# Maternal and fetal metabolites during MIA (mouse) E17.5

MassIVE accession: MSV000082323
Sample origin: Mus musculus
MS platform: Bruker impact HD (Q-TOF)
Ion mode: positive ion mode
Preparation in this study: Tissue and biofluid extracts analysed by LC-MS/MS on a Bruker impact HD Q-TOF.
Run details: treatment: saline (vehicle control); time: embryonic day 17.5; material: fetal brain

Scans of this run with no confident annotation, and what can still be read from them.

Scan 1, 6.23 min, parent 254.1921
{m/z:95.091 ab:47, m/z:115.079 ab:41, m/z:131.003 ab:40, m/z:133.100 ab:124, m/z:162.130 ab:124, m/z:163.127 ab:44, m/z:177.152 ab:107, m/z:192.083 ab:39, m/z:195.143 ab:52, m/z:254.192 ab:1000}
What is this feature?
Small ions: 162.130 C11H16N+. No confident formula. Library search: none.

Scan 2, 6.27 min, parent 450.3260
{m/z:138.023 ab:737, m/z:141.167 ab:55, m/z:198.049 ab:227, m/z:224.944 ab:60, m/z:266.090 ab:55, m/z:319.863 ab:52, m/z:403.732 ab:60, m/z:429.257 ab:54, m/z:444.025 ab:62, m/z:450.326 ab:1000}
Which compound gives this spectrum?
Ion formula probably C23H48NO5S+. Estimated probability 0.53.
Fragment ions: 138.023 C3H8NO3S+; 450.326 C23H48NO5S+ (precursor)

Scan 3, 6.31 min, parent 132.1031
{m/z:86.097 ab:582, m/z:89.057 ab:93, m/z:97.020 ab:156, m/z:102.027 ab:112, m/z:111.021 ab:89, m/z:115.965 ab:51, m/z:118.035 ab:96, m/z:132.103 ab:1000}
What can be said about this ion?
Ion formula probably C6H14NO2+. Estimated probability 0.62.
Candidates for C6H13NO2 [M+H]+, with the chance of each: Isoleucine, CCC(C)C(N)C(=O)O, p=0.13; not listed, p=0.87
Fragment ions: 86.097 C5H12N+; 132.103 C6H14NO2+ (precursor)

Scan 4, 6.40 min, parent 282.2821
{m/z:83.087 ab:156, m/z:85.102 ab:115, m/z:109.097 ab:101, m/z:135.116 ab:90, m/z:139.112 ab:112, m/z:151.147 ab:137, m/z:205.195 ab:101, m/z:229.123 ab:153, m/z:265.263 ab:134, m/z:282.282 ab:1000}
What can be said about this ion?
Ion formula probably C18H36NO+. A better scan would help confirm this.

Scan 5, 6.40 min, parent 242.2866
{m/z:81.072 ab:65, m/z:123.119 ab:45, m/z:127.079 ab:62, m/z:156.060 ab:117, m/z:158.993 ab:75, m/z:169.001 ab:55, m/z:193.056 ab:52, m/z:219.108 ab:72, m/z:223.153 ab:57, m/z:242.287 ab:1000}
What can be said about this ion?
Ion formula probably C16H36N+. A better scan would help confirm this.

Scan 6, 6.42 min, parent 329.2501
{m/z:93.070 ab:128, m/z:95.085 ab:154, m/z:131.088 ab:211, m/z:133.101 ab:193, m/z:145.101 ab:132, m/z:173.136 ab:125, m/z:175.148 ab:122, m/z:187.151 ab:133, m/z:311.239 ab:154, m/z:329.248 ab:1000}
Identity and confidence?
Ion formula probably C22H33O2+.

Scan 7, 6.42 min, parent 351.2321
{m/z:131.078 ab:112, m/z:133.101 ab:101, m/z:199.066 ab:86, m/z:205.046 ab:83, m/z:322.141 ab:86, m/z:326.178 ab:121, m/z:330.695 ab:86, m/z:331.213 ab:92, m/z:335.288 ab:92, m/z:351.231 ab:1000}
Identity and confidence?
Ion formula probably C22H32NaO2+. Another ion of the same compound would help confirm this.

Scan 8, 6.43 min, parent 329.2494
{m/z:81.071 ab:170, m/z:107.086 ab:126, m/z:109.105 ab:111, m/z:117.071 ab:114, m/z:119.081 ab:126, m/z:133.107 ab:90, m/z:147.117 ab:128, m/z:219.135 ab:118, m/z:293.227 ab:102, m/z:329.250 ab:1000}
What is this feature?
Ion formula C22H33O2+; adduct and structure open.

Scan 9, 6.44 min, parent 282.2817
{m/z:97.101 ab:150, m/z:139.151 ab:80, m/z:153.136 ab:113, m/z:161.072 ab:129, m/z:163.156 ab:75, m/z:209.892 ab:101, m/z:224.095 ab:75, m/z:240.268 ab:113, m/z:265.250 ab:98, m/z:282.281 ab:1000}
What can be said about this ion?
Ion formula C18H36NO+; adduct and structure open. A better scan would help confirm this.

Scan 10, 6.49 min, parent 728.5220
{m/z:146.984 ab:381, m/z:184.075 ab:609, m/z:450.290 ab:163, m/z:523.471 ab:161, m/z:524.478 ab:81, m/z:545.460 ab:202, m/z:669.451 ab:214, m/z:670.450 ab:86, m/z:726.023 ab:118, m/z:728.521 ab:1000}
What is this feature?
Ion formula probably C38H76NNaO8P+. Class: Glycerophospholipids. Estimated probability 0.70.
Fragment ions: 146.984 C2H5NaO4P+; 669.451 C35H67NaO8P+; 670.450 C34H66NNaO8P+; 728.521 C38H76NNaO8P+ (precursor)

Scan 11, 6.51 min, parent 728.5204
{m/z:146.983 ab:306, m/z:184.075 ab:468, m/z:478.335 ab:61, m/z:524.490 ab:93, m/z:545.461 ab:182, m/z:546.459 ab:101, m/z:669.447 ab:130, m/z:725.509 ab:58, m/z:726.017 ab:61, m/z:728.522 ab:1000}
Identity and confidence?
Ion formula probably C38H76NNaO8P+. Estimated probability 0.56.
Fragment ions: 146.983 C2H5NaO4P+; 478.335 C24H49NO6P+; 728.522 C38H76NNaO8P+ (precursor)

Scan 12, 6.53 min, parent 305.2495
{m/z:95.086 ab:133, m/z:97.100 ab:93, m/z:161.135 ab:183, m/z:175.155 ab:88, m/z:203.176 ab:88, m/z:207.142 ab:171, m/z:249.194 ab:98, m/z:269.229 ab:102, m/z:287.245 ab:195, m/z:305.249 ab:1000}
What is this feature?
Ion formula C20H33O2+; adduct and structure open.

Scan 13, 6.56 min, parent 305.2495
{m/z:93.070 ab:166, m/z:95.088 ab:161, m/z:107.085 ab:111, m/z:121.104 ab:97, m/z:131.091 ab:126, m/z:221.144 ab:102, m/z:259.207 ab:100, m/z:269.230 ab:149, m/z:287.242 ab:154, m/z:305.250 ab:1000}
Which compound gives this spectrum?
Ion formula C20H33O2+; adduct and structure open.

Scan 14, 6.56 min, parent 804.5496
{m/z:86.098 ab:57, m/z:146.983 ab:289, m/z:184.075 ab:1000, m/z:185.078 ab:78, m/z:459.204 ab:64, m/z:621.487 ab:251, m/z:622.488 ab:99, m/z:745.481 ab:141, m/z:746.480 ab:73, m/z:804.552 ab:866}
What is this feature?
Ion formula probably C44H80NNaO8P+. A better scan would help confirm this. Estimated probability 0.71.
Fragment ions: 86.098 C5H12N+; 146.983 C2H5NaO4P+; 745.481 C41H71NaO8P+; 746.480 C40H70NNaO8P+; 804.552 C44H80NNaO8P+ (precursor)

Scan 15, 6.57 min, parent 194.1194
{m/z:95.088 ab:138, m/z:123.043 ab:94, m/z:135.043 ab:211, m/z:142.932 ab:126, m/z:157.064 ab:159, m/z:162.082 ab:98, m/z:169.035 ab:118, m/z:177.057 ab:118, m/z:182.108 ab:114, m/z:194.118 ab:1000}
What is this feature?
Ion formula probably C11H16NO2+. A better scan would help confirm this.

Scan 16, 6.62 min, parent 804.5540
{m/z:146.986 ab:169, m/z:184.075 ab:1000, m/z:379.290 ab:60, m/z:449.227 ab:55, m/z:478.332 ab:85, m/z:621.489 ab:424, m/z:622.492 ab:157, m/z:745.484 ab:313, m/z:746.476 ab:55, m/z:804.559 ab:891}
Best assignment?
Probably PC 38:7, C46H78NO8P, as [M+H]+. Estimated probability 0.88.
Fragment ions: 146.986 C4H4O4P+; 184.075 C5H15NO4P+; 478.332 C24H49NO6P+; 745.484 C43H70O8P+; 804.559 C46H79NO8P+ (precursor)

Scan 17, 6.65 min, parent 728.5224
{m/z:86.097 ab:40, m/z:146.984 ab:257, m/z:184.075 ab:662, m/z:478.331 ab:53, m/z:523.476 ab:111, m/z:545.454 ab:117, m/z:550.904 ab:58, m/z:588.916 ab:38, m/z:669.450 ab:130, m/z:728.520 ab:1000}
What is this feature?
Ion formula probably C38H76NNaO8P+. Class: Glycerophospholipids. Estimated probability 0.87.
Fragment ions: 86.097 C5H12N+; 146.984 C2H5NaO4P+; 669.450 C35H67NaO8P+; 728.520 C38H76NNaO8P+ (precursor)

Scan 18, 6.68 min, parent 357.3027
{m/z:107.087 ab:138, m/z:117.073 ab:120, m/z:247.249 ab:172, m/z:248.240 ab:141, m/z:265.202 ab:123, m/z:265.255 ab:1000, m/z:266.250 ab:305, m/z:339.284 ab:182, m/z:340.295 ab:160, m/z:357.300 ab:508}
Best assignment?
Ion formula C21H41O4+; adduct and structure open. A better scan would help confirm this.

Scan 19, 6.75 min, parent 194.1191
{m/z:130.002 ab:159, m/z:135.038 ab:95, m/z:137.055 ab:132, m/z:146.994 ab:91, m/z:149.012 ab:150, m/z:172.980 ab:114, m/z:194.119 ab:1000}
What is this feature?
Ion formula probably C11H16NO2+. A better scan would help confirm this.

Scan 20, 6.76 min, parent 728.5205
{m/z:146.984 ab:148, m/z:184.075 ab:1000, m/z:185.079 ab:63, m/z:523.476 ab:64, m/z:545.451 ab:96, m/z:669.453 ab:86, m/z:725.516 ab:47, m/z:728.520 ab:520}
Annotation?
Ion formula probably C38H76NNaO8P+. Class: Glycerophospholipids. Estimated probability 0.87.
Fragment ions: 669.453 C35H67NaO8P+; 728.520 C38H76NNaO8P+ (precursor)

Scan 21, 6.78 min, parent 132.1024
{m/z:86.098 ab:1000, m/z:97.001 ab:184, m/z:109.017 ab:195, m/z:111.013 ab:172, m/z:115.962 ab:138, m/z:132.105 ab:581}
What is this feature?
Neutral losses: CH2O2 to 86.098. Small ions: 86.098 C5H12N+. Commonly read as 86.098 (leucine or isoleucine immonium), though other structures fit. Ranked ion formulas (unconfirmed): C6H14NO2+ (score 0.23, explains 38%). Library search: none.

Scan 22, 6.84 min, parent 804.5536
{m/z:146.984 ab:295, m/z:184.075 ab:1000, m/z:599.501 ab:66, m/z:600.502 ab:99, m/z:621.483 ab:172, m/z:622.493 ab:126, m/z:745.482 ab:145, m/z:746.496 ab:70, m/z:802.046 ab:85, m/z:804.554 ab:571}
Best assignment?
Probably PC 38:7, C46H78NO8P, as [M+H]+. Estimated probability 0.90.
Fragment ions: 184.075 C5H15NO4P+; 600.502 C38H66NO4+; 745.482 C43H70O8P+; 804.554 C46H79NO8P+ (precursor)

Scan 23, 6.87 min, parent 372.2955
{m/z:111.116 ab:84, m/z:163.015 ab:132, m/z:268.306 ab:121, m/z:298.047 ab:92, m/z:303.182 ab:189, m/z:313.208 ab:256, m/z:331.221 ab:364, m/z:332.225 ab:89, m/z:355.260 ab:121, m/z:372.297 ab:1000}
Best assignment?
Ion formula probably C21H42NO2S+. A better scan would help confirm this.

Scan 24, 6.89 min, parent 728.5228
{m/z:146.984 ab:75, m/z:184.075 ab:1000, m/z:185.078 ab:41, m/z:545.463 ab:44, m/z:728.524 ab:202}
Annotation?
Ion formula probably C38H76NNaO8P+. Class: Glycerophospholipids. Estimated probability 0.87.
Fragment ions: 146.984 C2H5NaO4P+; 545.463 C35H61O4+

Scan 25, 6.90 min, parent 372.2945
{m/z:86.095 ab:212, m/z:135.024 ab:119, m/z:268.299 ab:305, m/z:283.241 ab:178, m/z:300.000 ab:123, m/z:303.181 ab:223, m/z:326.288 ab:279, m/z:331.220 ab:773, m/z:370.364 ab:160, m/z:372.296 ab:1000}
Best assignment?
Ion formula probably C21H42NO2S+. A better scan would help confirm this.

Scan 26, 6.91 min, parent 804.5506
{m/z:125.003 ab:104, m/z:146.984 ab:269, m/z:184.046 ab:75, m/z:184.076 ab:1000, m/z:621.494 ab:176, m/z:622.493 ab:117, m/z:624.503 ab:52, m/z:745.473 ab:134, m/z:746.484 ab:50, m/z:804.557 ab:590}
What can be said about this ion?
Probably PC 38:7, C46H78NO8P, as [M+H]+. Estimated probability 0.88.
Fragment ions: 184.076 C5H15NO4P+; 621.494 C41H65O4+; 746.484 C42H69NO8P+; 804.557 C46H79NO8P+ (precursor)

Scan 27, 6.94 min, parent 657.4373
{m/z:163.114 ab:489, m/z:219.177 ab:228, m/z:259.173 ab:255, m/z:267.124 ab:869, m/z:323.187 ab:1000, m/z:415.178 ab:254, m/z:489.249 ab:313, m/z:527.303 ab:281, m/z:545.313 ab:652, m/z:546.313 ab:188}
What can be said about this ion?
Tentatively CC(C)(C)c1cc(CCC(=O)OCC(CO)(CO)COC(=O)CCc2cc(C(C)(C)C)c(O)c(C(C)(C)C)c2)cc(C(C)(C)C)c1O or a related isomer (C39H60O8, [M+H]+). Class: Benzene and substituted derivatives. Estimated probability 0.52.
Candidates for C39H60O8 [M+H]+, with the chance of each: CC(C)(C)c1cc(CCC(=O)OCC(CO)(CO)COC(=O)CCc2cc(C(C)(C)C)c(O)c(C(C)(C)C)c2)cc(C(C)(C)C)c1O, p=0.49; CC(C)(C)c1cc(CCC(=O)OCC(C)(COC(=O)CCc2cc(C(C)(C)C)c(O)c(C(C)(C)C)c2)C(O)O)cc(C(C)(C)C)c1O, p=0.07; not listed, p=0.44
Fragment ions: 219.177 C15H23O+; 267.124 C14H19O5+; 323.187 C18H27O5+; 415.178 C23H27O7+; 489.249 C27H37O8+; 527.303 C31H43O7+; 545.313 C31H45O8+

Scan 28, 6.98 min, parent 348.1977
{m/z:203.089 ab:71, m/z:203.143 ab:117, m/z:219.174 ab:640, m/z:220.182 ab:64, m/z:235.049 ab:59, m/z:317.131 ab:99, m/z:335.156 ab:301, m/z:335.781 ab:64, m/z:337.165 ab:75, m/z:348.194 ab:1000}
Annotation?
No confident formula. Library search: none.

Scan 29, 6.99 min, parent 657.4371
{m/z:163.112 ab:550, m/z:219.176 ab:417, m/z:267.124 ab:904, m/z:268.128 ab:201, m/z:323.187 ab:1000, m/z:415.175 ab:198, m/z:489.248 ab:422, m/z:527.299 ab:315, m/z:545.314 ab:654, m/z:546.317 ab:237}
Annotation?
Tentatively CC(C)(C)c1cc(CCC(=O)OCC(CO)(CO)COC(=O)CCc2cc(C(C)(C)C)c(O)c(C(C)(C)C)c2)cc(C(C)(C)C)c1O or a related isomer (C39H60O8, [M+H]+). Class: Benzene and substituted derivatives. Estimated probability 0.52.
Candidates for C39H60O8 [M+H]+, with the chance of each: CC(C)(C)c1cc(CCC(=O)OCC(CO)(CO)COC(=O)CCc2cc(C(C)(C)C)c(O)c(C(C)(C)C)c2)cc(C(C)(C)C)c1O, p=0.49; CC(C)(C)c1cc(CCC(=O)OCC(C)(COC(=O)CCc2cc(C(C)(C)C)c(O)c(C(C)(C)C)c2)C(O)O)cc(C(C)(C)C)c1O, p=0.07; not listed, p=0.44
Fragment ions: 163.112 C11H15O+; 219.176 C15H23O+; 267.124 C14H19O5+; 323.187 C18H27O5+; 545.314 C31H45O8+

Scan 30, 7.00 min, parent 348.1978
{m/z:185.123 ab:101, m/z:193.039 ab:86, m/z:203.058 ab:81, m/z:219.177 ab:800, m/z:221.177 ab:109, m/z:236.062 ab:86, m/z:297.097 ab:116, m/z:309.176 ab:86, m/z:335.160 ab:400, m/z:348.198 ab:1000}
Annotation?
Ion formula probably C23H26NO2+. Much of the strong signal is not assigned to this ion.
